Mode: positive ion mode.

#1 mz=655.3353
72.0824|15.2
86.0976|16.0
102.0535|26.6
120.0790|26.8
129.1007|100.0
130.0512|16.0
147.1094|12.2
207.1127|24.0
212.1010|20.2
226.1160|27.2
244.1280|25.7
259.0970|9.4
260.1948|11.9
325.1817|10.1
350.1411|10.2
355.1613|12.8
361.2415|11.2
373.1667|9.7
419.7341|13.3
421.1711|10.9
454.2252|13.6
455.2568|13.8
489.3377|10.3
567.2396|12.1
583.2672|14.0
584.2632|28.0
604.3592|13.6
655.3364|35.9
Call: By mass alone: 102.0535 C4H8NO2+, 86.0976 C5H12N+. Elutes at 4.0 min.

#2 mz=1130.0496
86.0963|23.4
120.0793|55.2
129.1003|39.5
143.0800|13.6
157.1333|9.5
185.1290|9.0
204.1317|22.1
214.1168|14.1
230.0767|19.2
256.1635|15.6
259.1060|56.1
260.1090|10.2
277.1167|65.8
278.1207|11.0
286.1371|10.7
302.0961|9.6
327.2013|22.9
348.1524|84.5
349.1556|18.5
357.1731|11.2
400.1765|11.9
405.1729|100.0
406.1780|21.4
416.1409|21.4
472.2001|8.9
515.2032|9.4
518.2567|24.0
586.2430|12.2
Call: By mass alone: 86.0963 C5H12N+. Elutes at 5.8 min.

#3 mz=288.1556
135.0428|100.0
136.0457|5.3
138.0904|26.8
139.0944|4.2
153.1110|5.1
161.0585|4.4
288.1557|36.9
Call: Likely Piperanine, O=C(C=CCCc1ccc2c(c1)OCO2)N1CCCCC1 (C17H21NO3, [M+H]+). Likely class: Benzodioxoles. Confidence 0.84. Elutes at 6.0 min.
Assigned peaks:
  m/z 135.0428 C8H7O2+ methylenedioxybenzyl or methoxybenzoyl
  m/z 138.0904 C8H12NO+
  m/z 161.0585 C10H9O2+
  m/z 288.1557 C17H22NO3+ (precursor)
Ranked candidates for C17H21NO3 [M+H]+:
  Piperanine, O=C(C=CCCc1ccc2c(c1)OCO2)N1CCCCC1 (0.84)
  something else (0.16)

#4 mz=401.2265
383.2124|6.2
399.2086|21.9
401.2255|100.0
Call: Composition C22H34NaO5+; not identified further. Elutes at 5.6 min.

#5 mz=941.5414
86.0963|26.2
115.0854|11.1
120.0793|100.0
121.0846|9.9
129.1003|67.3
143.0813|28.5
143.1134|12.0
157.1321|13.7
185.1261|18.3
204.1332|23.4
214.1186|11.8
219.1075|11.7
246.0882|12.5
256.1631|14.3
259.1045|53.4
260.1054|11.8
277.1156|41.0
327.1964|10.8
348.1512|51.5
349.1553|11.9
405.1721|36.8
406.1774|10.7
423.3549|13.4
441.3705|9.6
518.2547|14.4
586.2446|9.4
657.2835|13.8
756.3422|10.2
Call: By mass alone: 115.0854 C5H11N2O+, 86.0963 C5H12N+. Elutes at 5.8 min.

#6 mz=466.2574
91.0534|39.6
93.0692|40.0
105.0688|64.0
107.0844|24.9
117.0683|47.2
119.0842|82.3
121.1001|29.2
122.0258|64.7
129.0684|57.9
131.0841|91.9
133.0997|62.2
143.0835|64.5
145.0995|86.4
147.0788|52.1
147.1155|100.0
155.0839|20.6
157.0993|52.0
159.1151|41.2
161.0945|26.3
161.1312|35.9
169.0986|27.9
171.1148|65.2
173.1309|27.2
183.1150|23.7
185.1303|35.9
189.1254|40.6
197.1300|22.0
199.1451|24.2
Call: Tentative composition C25H40NO5S+. Confidence 0.86. Elutes at 5.7 min.
Assigned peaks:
  m/z 91.0534 C7H7+
  m/z 93.0692 C7H9+
  m/z 105.0688 C8H9+
  m/z 107.0844 C8H11+
  m/z 117.0683 C9H9+
  m/z 119.0842 C9H11+
  m/z 121.1001 C9H13+
  m/z 122.0258 C3H8NO2S+
  m/z 129.0684 C10H9+
  m/z 131.0841 C10H11+
  m/z 133.0997 C10H13+
  m/z 143.0835 C11H11+
  m/z 145.0995 C11H13+
  m/z 147.0788 C10H11O+
  m/z 147.1155 C11H15+
  m/z 155.0839 C12H11+
  m/z 157.0993 C12H13+
  m/z 159.1151 C12H15+
  m/z 161.0945 C11H13O+
  m/z 161.1312 C12H17+
  m/z 169.0986 C13H13+
  m/z 171.1148 C13H15+
  m/z 173.1309 C13H17+
  m/z 183.1150 C14H15+
  m/z 185.1303 C14H17+
  m/z 189.1254 C13H17O+
  m/z 197.1300 C15H17+
  m/z 199.1451 C15H19+

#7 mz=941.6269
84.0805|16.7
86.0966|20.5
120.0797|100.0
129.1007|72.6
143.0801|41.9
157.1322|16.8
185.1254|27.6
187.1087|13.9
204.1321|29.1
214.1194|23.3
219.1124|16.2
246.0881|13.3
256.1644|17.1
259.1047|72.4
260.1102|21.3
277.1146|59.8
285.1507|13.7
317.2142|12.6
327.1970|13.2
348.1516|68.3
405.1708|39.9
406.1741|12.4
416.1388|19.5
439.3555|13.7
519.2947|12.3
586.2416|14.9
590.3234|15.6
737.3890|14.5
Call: By mass alone: 86.0966 C5H12N+, 84.0805 C5H10N+. Elutes at 6.0 min.

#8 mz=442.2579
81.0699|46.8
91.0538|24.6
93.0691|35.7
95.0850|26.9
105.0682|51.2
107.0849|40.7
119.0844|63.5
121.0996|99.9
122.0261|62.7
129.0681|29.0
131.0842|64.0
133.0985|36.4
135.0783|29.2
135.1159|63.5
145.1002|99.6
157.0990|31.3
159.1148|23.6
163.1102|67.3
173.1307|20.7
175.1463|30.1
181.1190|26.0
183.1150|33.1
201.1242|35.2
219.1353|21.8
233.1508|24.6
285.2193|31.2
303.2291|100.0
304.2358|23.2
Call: C23H40NO5S+; most likely C23H39NO5S as [M+H]+. No structure assigned. Confidence 0.75. Elutes at 5.7 min.
Assigned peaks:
  m/z 81.0699 C6H9+
  m/z 91.0538 C7H7+
  m/z 93.0691 C7H9+
  m/z 95.0850 C7H11+
  m/z 105.0682 C8H9+
  m/z 107.0849 C8H11+
  m/z 119.0844 C9H11+
  m/z 121.0996 C9H13+
  m/z 122.0261 C3H8NO2S+
  m/z 129.0681 C10H9+
  m/z 131.0842 C10H11+
  m/z 135.0783 C9H11O+
  m/z 135.1159 C10H15+
  m/z 145.1002 C11H13+
  m/z 157.0990 C12H13+
  m/z 159.1148 C12H15+
  m/z 163.1102 C11H15O+
  m/z 173.1307 C13H17+
  m/z 175.1463 C13H19+
  m/z 183.1150 C14H15+
  m/z 201.1242 C14H17O+
  m/z 219.1353 C14H19O2+
  m/z 233.1508 C15H21O2+
  m/z 285.2193 C20H29O+
  m/z 303.2291 C20H31O2+
Ranked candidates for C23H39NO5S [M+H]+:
  CCCCCC=CCC(O)C(CC=CCC=CCCCC(=O)O)SCC(N)C(=O)O (in silico) (0.14)
  Leukotriene E3, CCCCCCCCC=CC=CC=CC(SCC(N)C(=O)O)C(O)CCCC(=O)O (0.13)
  something else (0.73)

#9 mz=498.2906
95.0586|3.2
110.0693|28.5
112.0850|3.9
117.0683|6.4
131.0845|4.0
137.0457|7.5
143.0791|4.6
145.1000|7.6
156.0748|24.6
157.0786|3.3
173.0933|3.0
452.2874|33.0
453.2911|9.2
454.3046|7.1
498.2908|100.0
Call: Losses from the precursor: CO2 to 454.3046, CH2O2 to 452.2874. Formula candidates: C28H40N3O5+ 0.13. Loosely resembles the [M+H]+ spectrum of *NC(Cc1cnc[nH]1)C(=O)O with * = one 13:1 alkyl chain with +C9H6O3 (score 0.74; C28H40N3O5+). Elutes at 5.1 min.

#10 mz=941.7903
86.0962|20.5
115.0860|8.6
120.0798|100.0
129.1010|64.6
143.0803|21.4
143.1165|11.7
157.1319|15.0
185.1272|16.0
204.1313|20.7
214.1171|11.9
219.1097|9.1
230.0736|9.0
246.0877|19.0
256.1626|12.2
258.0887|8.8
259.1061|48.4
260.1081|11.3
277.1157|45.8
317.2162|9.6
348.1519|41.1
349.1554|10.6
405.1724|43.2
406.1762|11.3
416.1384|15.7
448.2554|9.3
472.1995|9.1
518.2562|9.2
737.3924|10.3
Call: By mass alone: 115.0860 C5H11N2O+, 86.0962 C5H12N+. Elutes at 5.9 min.

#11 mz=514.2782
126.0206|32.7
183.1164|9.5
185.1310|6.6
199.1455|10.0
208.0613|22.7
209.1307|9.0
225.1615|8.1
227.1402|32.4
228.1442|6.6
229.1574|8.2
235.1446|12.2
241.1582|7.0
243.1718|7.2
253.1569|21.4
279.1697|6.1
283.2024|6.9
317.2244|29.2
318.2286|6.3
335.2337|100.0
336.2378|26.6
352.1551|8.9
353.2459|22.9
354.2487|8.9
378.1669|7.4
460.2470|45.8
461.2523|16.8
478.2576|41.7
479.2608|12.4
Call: [M+H]+ of C26H43NO7S; best candidate, uncertain: 7-oxo-taurodeoxycholate, CC(CCC(=O)NCCS(=O)(=O)O)C1CCC2C3C(=O)CC4CC(O)CCC4(C)C3CC(O)C12C. Likely class: Steroids and steroid derivatives. Confidence 0.52. Elutes at 4.9 min.
Assigned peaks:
  m/z 126.0206 C2H8NO3S+
  m/z 183.1164 C14H15+
  m/z 185.1310 C14H17+
  m/z 199.1455 C15H19+
  m/z 209.1307 C16H17+
  m/z 225.1615 C17H21+
  m/z 227.1402 C16H19O+
  m/z 229.1574 C16H21O+
  m/z 235.1446 C18H19+
  m/z 243.1718 C17H23O+
  m/z 253.1569 C18H21O+
  m/z 279.1697 C20H23O+
  m/z 283.2024 C20H27O+
  m/z 335.2337 C24H31O+
  m/z 352.1551 C18H26NO4S+
  m/z 460.2470 C26H38NO4S+ (3 H2O lost)
  m/z 478.2576 C26H40NO5S+ (2 H2O lost)
Ranked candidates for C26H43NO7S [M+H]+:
  7-oxo-taurodeoxycholate, CC(CCC(=O)NCCS(=O)(=O)O)C1CCC2C3C(=O)CC4CC(O)CCC4(C)C3CC(O)C12C (0.52)
  something else (0.48)

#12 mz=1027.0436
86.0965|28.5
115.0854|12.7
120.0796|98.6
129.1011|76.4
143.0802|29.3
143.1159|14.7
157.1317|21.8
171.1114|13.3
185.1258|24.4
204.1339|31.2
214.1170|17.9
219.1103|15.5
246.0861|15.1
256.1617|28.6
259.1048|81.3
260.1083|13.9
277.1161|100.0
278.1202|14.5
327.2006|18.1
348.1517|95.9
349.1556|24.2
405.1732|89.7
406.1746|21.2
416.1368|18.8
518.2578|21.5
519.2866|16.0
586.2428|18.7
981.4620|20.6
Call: By mass alone: 115.0854 C5H11N2O+, 86.0965 C5H12N+. Elutes at 5.8 min.

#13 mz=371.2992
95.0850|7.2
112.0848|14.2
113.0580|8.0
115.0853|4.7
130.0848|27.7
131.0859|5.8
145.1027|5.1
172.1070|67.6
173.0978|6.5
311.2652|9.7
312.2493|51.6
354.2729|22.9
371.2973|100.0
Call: Likely CCCCCCCCCCCC(=O)NC(CCCN=C(N)N)C(=O)OC or a close isomer (C19H38N4O3, [M+H]+). Confidence 0.74. Elutes at 6.0 min.
Assigned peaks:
  m/z 95.0850 C7H11+
  m/z 112.0848 C5H10N3+
  m/z 113.0580 C6H9O2+
  m/z 115.0853 C5H11N2O+
  m/z 130.0848 C6H12NO2+
  m/z 172.1070 C7H14N3O2+
  m/z 311.2652 C18H35N2O2+ (CH4N2O lost)
  m/z 312.2493 C18H34NO3+ (CH5N3 lost)
  m/z 354.2729 C19H36N3O3+ (NH3 lost)
  m/z 371.2973 C19H39N4O3+ (precursor)
Ranked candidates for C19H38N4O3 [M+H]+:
  CCCCCCCCCCCC(=O)NC(CCCN=C(N)N)C(=O)OC (0.74)
  something else (0.26)

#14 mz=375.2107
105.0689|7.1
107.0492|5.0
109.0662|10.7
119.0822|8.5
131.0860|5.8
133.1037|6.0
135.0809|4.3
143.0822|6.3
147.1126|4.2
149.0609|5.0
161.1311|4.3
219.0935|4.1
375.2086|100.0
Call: Tentative composition C20H32NaO5+. A better scan would help confirm this. Confidence 0.90. Elutes at 5.3 min.
Assigned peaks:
  m/z 105.0689 C8H9+
  m/z 107.0492 C7H7O+
  m/z 131.0860 C10H11+
  m/z 135.0809 C9H11O+
  m/z 375.2086 C20H32NaO5+ (precursor)
Ranked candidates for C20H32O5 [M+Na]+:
  Thromboxane A2, CCCCCC(O)C=CC1OC2CC(O2)C1CC=CCCCC(=O)O (0.33)
  levuglandin E2, CCCCCC(O)C=CC(C=O)C(CC=CCCCC(=O)O)C(C)=O (0.03)
  something else (0.64)

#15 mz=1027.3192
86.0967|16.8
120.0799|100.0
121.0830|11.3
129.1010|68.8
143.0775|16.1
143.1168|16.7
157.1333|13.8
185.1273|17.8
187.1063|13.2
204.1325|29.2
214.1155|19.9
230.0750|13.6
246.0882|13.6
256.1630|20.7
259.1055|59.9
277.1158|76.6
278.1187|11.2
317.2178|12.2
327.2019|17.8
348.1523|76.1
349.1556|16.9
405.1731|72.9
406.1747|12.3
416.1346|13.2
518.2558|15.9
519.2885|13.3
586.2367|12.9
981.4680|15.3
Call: By mass alone: 86.0967 C5H12N+. Elutes at 5.9 min.

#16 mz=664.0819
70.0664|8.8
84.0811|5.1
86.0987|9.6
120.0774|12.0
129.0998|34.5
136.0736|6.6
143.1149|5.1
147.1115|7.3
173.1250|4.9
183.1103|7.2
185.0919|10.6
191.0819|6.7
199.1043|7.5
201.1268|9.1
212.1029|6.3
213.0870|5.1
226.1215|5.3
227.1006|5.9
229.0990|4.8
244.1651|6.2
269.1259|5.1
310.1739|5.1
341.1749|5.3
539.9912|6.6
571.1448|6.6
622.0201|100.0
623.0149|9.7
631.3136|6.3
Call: By mass alone: 84.0811 C5H10N+, 70.0664 C4H8N+. Elutes at 4.4 min.

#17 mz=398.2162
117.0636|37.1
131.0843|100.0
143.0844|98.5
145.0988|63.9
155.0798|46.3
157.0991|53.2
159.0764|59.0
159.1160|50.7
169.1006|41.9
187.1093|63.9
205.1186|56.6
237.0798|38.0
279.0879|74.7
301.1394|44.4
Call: Tentative composition C20H32NO7+. Confidence 0.76. Elutes at 5.9 min.
Assigned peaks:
  m/z 131.0843 C10H11+
  m/z 143.0844 C11H11+
  m/z 145.0988 C11H13+
  m/z 157.0991 C12H13+
  m/z 159.1160 C12H15+
  m/z 169.1006 C13H13+
  m/z 187.1093 C13H15O+
  m/z 301.1394 C18H21O4+ (C2H11NO3 lost)

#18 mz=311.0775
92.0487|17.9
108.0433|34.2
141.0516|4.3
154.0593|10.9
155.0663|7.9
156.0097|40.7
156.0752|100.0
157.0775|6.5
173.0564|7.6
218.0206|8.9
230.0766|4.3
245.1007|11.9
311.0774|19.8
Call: Likely Sulfadimethoxine, COc1cc(NS(=O)(=O)c2ccc(N)cc2)nc(OC)n1 (C12H14N4O4S, [M+H]+). Likely class: Benzene and substituted derivatives. Confidence 0.79. Elutes at 4.4 min.
Assigned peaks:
  m/z 92.0487 C6H6N+
  m/z 108.0433 C6H6NO+
  m/z 154.0593 C6H8N3O2+
  m/z 156.0097 C6H6NO2S+
  m/z 156.0752 C6H10N3O2+
  m/z 173.0564 C6H9N2O4+
  m/z 245.1007 C12H13N4O2+ (H2O2S lost)
  m/z 311.0774 C12H15N4O4S+ (precursor)
Ranked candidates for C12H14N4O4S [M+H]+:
  Sulfadimethoxine, COc1cc(NS(=O)(=O)c2ccc(N)cc2)nc(OC)n1 (0.79)
  sulphamoprine, COc1cc(OC)nc(NS(=O)(=O)c2ccc(N)cc2)n1 (0.09)
  Sulfadoxine, COc1ncnc(NS(=O)(=O)c2ccc(N)cc2)c1OC (0.05)
  something else (0.07)

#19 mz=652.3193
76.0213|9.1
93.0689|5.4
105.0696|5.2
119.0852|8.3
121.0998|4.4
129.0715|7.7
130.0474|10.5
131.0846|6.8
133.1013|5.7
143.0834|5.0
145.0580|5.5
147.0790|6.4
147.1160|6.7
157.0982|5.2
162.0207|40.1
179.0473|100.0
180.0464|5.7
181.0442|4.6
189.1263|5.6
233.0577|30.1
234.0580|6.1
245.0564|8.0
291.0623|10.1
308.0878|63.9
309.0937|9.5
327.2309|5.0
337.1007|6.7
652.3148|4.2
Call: Tentative composition C32H50N3O9S+. Likely class: Carboxylic acids and derivatives. Confidence 0.88. Elutes at 5.6 min.
Assigned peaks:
  m/z 76.0213 C2H6NS+
  m/z 93.0689 C7H9+
  m/z 105.0696 C8H9+
  m/z 119.0852 C9H11+
  m/z 121.0998 C9H13+
  m/z 129.0715 C7H13S+
  m/z 130.0474 C5H8NO3+
  m/z 131.0846 C10H11+
  m/z 133.1013 C10H13+
  m/z 143.0834 C11H11+
  m/z 147.0790 C10H11O+
  m/z 147.1160 C11H15+
  m/z 157.0982 C7H13N2O2+
  m/z 162.0207 C5H8NO3S+
  m/z 180.0464 C9H10NOS+
  m/z 189.1263 C13H17O+

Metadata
Source given for the study: food metagenome
Instrument: maXis
Preparation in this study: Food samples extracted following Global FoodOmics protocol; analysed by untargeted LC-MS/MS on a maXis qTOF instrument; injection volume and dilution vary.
Run details: material: xxs trout (head 16)
Dataset: GFOP - subsets - Qemistree
Keywords: food, global foodomics
Accession: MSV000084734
